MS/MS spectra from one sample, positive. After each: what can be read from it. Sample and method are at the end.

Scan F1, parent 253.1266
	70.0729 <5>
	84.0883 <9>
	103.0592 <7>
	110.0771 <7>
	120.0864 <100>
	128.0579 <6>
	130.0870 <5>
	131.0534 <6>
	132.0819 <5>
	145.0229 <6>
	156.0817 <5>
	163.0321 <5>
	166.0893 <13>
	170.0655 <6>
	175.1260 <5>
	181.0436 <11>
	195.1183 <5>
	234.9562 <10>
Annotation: Unassigned. Elutes at 109 s.

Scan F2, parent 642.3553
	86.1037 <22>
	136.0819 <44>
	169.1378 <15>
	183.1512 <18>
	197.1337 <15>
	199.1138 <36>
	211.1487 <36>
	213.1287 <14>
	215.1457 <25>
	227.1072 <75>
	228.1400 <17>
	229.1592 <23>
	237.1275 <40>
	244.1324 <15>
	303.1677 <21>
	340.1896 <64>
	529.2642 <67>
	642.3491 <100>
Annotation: No confident match or formula. Elutes at 201 s.

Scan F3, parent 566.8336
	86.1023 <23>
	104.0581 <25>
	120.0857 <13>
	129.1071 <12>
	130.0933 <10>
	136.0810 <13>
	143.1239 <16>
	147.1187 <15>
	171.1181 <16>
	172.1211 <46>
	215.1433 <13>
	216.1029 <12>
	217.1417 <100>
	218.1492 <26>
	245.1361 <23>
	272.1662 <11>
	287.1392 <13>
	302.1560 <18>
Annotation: Fragments with one fitting formula: 171.1181 C13H15+, 147.1187 C11H15+. Elutes at 222 s.

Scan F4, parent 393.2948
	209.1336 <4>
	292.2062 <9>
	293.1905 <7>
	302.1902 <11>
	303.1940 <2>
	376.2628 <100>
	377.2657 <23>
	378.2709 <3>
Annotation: Candidate ion formulas, none certain: C26H37N2O+ 0.09. Elutes at 347 s.

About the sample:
Organism or sample type: Mus musculus
Instrument: impact
Preparation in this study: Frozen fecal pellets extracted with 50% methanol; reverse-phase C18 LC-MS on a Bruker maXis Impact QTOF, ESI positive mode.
Method: LC-MS C18 positive ESI, maXis Impact
Extract: 50% methanol
Treatment: uninfected control
Health: healthy
Latitude and longitude as deposited: 32.84 N, 117.26 W
Time: day 64 post-infection
Infection phase: post
Material: feces
Tags: Chagas, fecal, Trypanosoma cruzi
